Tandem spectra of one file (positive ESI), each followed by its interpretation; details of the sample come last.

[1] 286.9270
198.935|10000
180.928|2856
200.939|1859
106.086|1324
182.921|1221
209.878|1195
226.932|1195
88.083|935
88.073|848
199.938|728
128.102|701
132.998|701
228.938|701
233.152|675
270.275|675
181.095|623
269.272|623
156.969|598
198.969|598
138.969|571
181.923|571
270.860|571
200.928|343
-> Likely inorganic or metal-containing ion. (p = 0.65). Elutes at 33 s.

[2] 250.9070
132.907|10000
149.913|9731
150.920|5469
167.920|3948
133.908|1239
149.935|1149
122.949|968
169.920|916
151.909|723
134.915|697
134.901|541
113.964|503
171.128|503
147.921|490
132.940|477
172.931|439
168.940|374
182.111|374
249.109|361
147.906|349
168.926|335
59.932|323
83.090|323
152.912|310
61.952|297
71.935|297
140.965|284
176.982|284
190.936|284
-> Likely inorganic or metal-containing ion. (p = 0.80). Elutes at 29 s.

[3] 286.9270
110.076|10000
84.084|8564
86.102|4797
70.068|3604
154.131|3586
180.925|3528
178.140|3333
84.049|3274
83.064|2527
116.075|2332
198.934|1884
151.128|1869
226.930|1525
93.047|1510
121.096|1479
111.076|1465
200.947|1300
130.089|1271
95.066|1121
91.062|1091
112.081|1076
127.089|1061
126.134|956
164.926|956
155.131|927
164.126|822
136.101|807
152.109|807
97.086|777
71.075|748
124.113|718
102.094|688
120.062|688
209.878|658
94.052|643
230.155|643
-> Likely inorganic or metal-containing ion. This scan alone may not settle the call. (p = 0.78). Elutes at 34 s.

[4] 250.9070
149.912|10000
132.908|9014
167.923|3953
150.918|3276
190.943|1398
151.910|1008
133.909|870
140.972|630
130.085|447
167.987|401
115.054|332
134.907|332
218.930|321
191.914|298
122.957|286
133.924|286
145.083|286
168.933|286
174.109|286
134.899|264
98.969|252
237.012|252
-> Likely inorganic or metal-containing ion. (p = 0.80). Elutes at 32 s.

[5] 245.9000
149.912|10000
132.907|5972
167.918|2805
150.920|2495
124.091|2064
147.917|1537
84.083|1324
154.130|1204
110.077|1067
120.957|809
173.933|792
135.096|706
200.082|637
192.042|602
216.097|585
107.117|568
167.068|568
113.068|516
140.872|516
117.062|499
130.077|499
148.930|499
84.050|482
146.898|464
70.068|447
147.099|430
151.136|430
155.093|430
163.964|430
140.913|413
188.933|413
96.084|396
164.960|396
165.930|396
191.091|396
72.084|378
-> Likely inorganic or metal-containing ion. (p = 0.80). Elutes at 34 s.

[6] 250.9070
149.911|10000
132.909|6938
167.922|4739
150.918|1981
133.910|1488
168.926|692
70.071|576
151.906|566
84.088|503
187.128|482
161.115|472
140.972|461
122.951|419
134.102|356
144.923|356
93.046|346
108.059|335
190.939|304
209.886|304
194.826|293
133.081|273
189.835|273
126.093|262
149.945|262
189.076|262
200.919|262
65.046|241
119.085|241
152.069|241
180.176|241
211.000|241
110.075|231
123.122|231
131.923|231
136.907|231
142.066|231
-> Likely inorganic or metal-containing ion. (p = 0.80). Elutes at 34 s.

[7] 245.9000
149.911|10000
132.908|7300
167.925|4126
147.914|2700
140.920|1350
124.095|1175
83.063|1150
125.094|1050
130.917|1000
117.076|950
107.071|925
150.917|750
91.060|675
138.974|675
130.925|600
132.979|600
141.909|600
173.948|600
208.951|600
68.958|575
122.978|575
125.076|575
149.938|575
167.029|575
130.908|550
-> Likely inorganic or metal-containing ion. (p = 0.80). Elutes at 33 s.

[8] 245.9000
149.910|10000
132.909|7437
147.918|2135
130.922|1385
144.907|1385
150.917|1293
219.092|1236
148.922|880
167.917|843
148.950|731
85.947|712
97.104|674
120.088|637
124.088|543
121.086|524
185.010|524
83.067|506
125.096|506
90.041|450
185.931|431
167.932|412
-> Likely inorganic or metal-containing ion. (p = 0.80). Elutes at 32 s.

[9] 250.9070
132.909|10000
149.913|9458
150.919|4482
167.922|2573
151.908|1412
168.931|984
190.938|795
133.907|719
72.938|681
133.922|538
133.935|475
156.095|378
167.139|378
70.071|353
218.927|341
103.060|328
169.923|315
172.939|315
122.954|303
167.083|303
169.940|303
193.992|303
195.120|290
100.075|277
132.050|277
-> Likely inorganic or metal-containing ion. (p = 0.80). Elutes at 31 s.

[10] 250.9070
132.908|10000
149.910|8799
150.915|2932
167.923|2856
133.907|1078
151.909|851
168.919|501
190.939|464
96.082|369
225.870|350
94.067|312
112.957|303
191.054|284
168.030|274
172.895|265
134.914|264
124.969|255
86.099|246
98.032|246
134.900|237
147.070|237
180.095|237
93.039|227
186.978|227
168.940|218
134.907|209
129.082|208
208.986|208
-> Likely inorganic or metal-containing ion. (p = 0.80). Elutes at 31 s.

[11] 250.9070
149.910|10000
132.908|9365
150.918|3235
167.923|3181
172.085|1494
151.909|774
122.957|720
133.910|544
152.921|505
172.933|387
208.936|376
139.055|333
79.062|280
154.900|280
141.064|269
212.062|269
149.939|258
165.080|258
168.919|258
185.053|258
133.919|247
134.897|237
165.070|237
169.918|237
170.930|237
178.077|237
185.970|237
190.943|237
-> Likely inorganic or metal-containing ion. (p = 0.80). Elutes at 33 s.

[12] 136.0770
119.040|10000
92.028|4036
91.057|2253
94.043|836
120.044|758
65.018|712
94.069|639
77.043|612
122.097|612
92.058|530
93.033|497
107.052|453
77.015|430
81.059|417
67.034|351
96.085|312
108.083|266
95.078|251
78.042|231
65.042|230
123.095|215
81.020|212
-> Composition C8H10NO+; not identified further. Much of the strong signal is not assigned to this ion. Elutes at 49 s.

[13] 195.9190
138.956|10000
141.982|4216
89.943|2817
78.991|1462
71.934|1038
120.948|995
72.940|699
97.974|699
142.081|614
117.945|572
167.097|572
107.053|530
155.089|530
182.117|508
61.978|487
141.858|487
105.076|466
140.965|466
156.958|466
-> Likely inorganic or metal-containing ion. (p = 0.65). Elutes at 33 s.

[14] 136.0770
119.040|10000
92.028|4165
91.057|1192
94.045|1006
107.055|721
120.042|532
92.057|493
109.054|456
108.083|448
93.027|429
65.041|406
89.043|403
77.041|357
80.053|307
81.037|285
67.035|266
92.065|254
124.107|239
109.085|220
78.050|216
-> Composition C8H10NO+; not identified further. Much of the strong signal is not assigned to this ion. Elutes at 50 s.

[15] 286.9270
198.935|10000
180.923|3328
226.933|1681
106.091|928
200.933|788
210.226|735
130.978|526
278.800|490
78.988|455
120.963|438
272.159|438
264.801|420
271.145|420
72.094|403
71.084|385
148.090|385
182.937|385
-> Likely inorganic or metal-containing ion. (p = 0.80). Elutes at 33 s.

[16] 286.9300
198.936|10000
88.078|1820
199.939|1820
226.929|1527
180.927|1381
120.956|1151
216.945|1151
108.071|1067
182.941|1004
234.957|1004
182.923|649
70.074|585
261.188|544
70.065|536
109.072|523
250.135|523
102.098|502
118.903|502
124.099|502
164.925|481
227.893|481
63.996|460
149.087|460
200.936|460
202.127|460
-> Likely inorganic or metal-containing ion. This scan alone may not settle the call. (p = 0.69). Elutes at 29 s.
